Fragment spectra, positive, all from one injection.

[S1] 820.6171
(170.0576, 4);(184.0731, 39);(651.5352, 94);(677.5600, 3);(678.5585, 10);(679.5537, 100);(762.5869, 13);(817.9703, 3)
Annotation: Best ion formula, uncertain: C48H87NO7P+. RT = 414 s.
Fragment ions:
170.0576 C4H13NO4P+
184.0731 C5H15NO4P+
678.5585 C41H77NO4P+

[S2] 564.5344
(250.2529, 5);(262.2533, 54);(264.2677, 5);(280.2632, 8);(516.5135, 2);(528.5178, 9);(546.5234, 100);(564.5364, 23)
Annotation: A weak lead: Cer 36:2;O2, C36H69NO3, [M+H]+. RT = 419 s.
Fragment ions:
250.2529 C17H32N+
262.2533 C18H32N+
264.2677 C18H34N+
280.2632 C18H34NO+
546.5234 C36H68NO2+ (H2O lost)
564.5364 C36H70NO3+ (precursor)

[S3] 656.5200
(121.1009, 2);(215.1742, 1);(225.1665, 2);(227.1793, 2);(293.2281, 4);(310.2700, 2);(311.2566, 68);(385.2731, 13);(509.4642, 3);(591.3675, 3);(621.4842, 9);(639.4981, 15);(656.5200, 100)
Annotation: Mass differences fit H2O + NH3 to 621.4842. RT = 420 s

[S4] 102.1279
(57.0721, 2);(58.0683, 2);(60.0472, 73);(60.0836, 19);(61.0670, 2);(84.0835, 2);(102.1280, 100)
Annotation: Best ion formula, uncertain: C6H16N+. RT = 427 s

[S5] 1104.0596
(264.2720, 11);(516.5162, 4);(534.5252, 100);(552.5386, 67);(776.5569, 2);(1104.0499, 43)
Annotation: Best ion formula, uncertain: C70H139N2O6+. Much of the strong signal is not assigned to this ion. RT = 432 s

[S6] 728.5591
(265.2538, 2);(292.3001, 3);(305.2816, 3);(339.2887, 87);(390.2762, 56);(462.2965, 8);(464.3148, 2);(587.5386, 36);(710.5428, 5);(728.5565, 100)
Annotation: A weak lead: PE O-36:3, C41H78NO7P, [M+H]+. RT = 432 s.
Fragment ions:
339.2887 C21H39O3+
390.2762 C20H41NO4P+
462.2965 C23H45NO6P+
587.5386 C39H71O3+
728.5565 C41H79NO7P+ (precursor)

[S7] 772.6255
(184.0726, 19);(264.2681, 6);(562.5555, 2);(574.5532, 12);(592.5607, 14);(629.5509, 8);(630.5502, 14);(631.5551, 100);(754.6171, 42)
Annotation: Best ion formula, uncertain: C44H86NO9+. This scan alone may not settle the call. RT = 433 s

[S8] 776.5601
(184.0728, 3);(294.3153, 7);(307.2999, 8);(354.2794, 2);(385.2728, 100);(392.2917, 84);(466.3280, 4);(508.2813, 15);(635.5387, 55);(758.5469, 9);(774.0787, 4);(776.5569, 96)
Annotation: A weak lead: PE O-40:7, C45H78NO7P, [M+H]+. RT = 433 s.
Fragment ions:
294.3153 C20H40N+
307.2999 C21H39O+
392.2917 C20H43NO4P+
508.2813 C27H43NO6P+
758.5469 C45H77NO6P+ (H2O lost)
776.5569 C45H79NO7P+ (precursor)

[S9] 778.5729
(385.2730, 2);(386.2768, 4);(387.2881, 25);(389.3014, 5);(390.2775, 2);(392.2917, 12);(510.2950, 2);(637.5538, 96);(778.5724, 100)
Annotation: The ion is C45H81NO7P+. RT = 435 s

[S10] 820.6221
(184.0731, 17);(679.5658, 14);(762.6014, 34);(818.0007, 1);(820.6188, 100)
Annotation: Best ion formula, uncertain: C48H87NO7P+. RT = 436 s

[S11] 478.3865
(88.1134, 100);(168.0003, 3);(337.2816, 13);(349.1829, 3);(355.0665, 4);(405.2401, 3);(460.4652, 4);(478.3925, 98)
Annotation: Best ion formula, uncertain: C29H52NO4+. This scan alone may not settle the call. RT = 438 s

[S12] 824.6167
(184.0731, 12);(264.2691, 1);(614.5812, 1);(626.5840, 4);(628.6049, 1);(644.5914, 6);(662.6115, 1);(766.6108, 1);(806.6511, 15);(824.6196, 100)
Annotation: Best ion formula, uncertain: C47H87NO8P+. RT = 439 s.
Fragment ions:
184.0731 C5H15NO4P+
264.2691 C18H34N+
662.6115 C42H80NO4+
766.6108 C45H85NO6P+ (C2H2O2 lost)
824.6196 C47H87NO8P+ (precursor)

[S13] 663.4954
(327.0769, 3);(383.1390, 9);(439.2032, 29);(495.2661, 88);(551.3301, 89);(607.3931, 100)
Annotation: The ion is C41H68NaO5+. This ion alone may not settle the call. Much of the strong signal is not assigned to this ion. RT = 448 s

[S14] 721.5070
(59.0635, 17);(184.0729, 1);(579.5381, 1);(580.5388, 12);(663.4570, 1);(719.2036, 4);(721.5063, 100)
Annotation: Best ion formula, uncertain: C44H70N2O4P+. This ion alone may not settle the call. RT = 452 s

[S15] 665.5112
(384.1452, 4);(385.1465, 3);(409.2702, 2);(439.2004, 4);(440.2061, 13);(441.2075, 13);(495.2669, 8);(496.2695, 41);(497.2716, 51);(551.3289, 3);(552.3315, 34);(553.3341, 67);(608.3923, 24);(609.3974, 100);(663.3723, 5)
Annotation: The ion is C41H70NaO5+. This ion alone may not settle the call. RT = 456 s

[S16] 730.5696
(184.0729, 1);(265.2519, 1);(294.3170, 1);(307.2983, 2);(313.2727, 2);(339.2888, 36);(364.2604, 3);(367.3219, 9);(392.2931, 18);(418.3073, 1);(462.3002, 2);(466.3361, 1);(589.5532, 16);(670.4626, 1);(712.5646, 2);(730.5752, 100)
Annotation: A weak lead: PE O-36:2, C41H80NO7P, [M+H]+. RT = 458 s.
Fragment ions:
307.2983 C21H39O+
313.2727 C19H37O3+
339.2888 C21H39O3+
364.2604 C18H39NO4P+
367.3219 C23H43O3+
462.3002 C23H45NO6P+
589.5532 C39H73O3+
712.5646 C41H79NO6P+ (H2O lost)
730.5752 C41H81NO7P+ (precursor)

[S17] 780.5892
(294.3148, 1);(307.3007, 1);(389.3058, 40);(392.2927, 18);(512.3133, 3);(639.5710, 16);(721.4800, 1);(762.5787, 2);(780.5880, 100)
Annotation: A weak lead: PE O-40:5, C45H82NO7P, [M+H]+. RT = 459 s.
Fragment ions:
389.3058 C25H41O3+
512.3133 C27H47NO6P+
639.5710 C43H75O3+
762.5787 C45H81NO6P+ (H2O lost)
780.5880 C45H83NO7P+ (precursor)

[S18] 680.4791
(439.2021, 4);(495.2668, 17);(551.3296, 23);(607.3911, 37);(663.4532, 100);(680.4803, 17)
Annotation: [M+NH4]+ of C42H63O4P, probably Tris(2,4-di-tert-butylphenyl)phosphate, CC(C)(C)c1ccc(OP(=O)(Oc2ccc(C(C)(C)C)cc2C(C)(C)C)Oc2ccc(C(C)(C)C)cc2C(C)(C)C)c(C(C)(C)C)c1. Likely class: Organic phosphoric acids and derivatives. RT = 461 s.
Chance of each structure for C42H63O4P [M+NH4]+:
Tris(2,4-di-tert-butylphenyl)phosphate, CC(C)(C)c1ccc(OP(=O)(Oc2ccc(C(C)(C)C)cc2C(C)(C)C)Oc2ccc(C(C)(C)C)cc2C(C)(C)C)c(C(C)(C)C)c1: 0.73
tris(3,5-ditert-butylphenyl) phosphate, CC(C)(C)c1cc(OP(=O)(Oc2cc(C(C)(C)C)cc(C(C)(C)C)c2)Oc2cc(C(C)(C)C)cc(C(C)(C)C)c2)cc(C(C)(C)C)c1: 0.04
something else: 0.23
Fragment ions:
439.2021 C26H32O4P+
495.2668 C30H40O4P+
551.3296 C34H48O4P+
607.3911 C38H56O4P+ (C4H11N lost)
663.4532 C42H64O4P+ (NH3 lost)
680.4803 C42H67NO4P+ (precursor)

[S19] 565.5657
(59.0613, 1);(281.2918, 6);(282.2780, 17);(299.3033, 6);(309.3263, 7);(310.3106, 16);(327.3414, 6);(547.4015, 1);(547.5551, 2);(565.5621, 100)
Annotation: Formula candidates: C36H73N2O2+ 0.49. RT = 463 s

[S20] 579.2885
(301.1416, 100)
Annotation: Best ion formula, uncertain: C32H44NaO8+. This scan alone may not settle the call. RT = 463 s.
Fragment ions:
301.1416 C16H22NaO4+

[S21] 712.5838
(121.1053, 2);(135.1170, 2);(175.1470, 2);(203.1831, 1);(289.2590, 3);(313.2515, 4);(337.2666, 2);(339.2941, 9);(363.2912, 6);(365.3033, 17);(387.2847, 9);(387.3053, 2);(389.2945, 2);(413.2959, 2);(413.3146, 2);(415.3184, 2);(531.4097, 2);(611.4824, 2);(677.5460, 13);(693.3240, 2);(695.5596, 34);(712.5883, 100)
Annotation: The ion is C45H78NO5+. Likely class: Glycerolipids. This scan alone may not settle the call. RT = 466 s.
Fragment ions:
135.1170 C10H15+
313.2515 C22H33O+
339.2941 C24H37N+•
363.2912 C23H39O3+
365.3033 C23H41O3+
387.3053 C29H39+
415.3184 C27H43O3+
695.5596 C45H75O5+ (NH3 lost)
712.5883 C45H78NO5+ (precursor)

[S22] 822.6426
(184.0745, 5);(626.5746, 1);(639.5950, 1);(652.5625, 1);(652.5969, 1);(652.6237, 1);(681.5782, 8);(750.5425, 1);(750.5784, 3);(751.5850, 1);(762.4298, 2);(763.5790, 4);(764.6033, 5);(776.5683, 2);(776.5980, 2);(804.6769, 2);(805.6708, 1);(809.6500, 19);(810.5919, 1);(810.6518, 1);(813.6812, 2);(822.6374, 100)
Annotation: The ion is C46H89NNaO9+. This ion alone may not settle the call. RT = 467 s

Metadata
Method: positive mode
Run type: pooled QC
Project: Metabolomics Workbench ST000753 - GNPS - Comparison of the metabolome and lipidome of wild type and mdx/mTR mice
